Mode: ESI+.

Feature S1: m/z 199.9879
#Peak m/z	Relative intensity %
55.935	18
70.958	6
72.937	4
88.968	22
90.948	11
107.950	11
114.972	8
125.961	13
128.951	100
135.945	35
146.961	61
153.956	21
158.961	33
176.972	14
Likely inorganic or metal-containing ion. (p = 0.80). Retention time: 814 s.

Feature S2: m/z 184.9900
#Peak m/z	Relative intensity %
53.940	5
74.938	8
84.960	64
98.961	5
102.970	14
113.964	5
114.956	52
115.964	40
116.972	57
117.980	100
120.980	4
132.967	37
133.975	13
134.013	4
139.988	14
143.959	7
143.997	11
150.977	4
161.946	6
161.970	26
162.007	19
Likely inorganic or metal-containing ion. (p = 0.80). Retention time: 814 s.

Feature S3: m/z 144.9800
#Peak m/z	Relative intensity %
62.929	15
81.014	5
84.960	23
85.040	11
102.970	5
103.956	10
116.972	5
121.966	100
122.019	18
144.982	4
Likely inorganic or metal-containing ion. (p = 0.80). Retention time: 815 s.

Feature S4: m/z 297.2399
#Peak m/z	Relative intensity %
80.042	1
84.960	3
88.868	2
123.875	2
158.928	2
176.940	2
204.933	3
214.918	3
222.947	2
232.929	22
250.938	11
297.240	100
Likely inorganic or metal-containing ion. (p = 0.80). Retention time: 816 s.

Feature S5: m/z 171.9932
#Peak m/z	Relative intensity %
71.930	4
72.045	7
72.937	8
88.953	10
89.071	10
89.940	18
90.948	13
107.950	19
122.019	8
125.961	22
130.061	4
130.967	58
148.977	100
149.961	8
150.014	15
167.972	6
Likely inorganic or metal-containing ion. (p = 0.80). Retention time: 817 s.

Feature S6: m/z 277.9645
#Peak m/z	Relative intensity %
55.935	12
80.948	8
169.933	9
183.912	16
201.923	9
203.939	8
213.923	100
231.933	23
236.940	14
Likely inorganic or metal-containing ion. (p = 0.80). Retention time: 817 s.

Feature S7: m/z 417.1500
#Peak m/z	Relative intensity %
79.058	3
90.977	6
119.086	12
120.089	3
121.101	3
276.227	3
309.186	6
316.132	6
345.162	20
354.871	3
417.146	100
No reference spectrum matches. No formula scored well. Small ions: 121.101 C9H13+, 119.086 C9H11+. Retention time: 819 s.

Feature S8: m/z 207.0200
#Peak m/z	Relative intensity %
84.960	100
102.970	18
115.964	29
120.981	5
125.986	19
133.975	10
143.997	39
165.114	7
Probably not a sample metabolite as such: calcium adduct ion, CaC8H9NO3+. (p = 0.66). Retention time: 821 s.

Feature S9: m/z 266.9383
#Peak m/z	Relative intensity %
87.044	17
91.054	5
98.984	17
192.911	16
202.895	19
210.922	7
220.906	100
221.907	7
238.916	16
Likely inorganic or metal-containing ion. (p = 0.80). Retention time: 824 s.

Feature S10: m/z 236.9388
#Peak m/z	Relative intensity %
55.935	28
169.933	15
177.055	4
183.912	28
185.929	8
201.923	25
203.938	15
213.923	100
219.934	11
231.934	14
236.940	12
Likely inorganic or metal-containing ion. (p = 0.80). Retention time: 827 s.

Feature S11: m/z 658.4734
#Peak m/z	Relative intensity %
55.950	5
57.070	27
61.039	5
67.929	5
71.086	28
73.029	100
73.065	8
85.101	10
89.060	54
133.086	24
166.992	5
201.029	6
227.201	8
Best ion formula, uncertain: C32H68NO12+. (p = 0.67). Retention time: 828 s.
Annotated peaks: m/z 227.201 C14H27O2+; m/z 133.086 C6H13O3+; m/z 89.060 C4H9O2+; m/z 85.101 C6H13+; m/z 73.065 C4H9O+; m/z 73.029 C3H5O2+; m/z 71.086 C5H11+; m/z 57.070 C4H9+

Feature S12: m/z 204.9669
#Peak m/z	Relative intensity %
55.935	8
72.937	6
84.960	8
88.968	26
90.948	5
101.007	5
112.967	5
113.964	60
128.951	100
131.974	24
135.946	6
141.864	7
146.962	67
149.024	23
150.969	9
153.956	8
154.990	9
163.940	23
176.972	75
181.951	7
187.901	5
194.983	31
Likely inorganic or metal-containing ion. (p = 0.80). Retention time: 829 s.

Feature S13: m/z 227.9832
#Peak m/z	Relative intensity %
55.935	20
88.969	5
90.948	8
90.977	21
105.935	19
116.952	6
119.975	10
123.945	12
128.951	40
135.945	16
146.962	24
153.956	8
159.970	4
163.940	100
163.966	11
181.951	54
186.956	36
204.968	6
Likely inorganic or metal-containing ion. (p = 0.80). Retention time: 831 s.

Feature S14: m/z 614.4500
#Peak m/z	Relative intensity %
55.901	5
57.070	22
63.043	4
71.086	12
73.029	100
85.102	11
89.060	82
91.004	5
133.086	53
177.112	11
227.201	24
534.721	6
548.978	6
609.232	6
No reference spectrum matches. Formula candidates: C30H64NO11+ (78% of fragment height). Small ions: 89.060 C4H9O2+, 85.102 C6H13+, 73.029 C3H5O2+, 71.086 C5H11+, 57.070 C4H9+. Retention time: 831 s.

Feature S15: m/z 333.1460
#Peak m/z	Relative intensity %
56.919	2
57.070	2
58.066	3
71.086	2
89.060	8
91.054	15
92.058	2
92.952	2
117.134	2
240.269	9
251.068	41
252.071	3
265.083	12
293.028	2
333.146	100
[M+Na]+ of C20H22O3, probably C=CC1(C)CC(C=C(C)C)Oc2c1c(=O)oc1cccc(C)c21. (p = 0.71). Retention time: 833 s.
Structure candidates for C20H22O3 [M+Na]+, most likely first: C=CC1(C)CC(C=C(C)C)Oc2c1c(=O)oc1cccc(C)c21: 0.71; C=CC1(CCC=C(C)C)COc2c1c(=O)oc1cccc(C)c21: 0.07; none of these: 0.22
Annotated peaks: m/z 333.146 precursor; m/z 265.083 C15H14NaO3+; m/z 251.068 C14H12NaO3+; m/z 91.054 C7H7+; m/z 71.086 C5H11+; m/z 57.070 C4H9+ (*C=C(C)C)

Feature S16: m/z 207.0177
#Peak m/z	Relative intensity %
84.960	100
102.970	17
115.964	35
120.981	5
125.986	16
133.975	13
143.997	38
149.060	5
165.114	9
Likely inorganic or metal-containing ion. (p = 0.80). Retention time: 834 s.

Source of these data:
Acquired on: Q-Exactive plus
Dose: concentration level 2
Material: NIH standard mixture
Method: MS1 resolution 17K, TOP4
Run type: standard
Title: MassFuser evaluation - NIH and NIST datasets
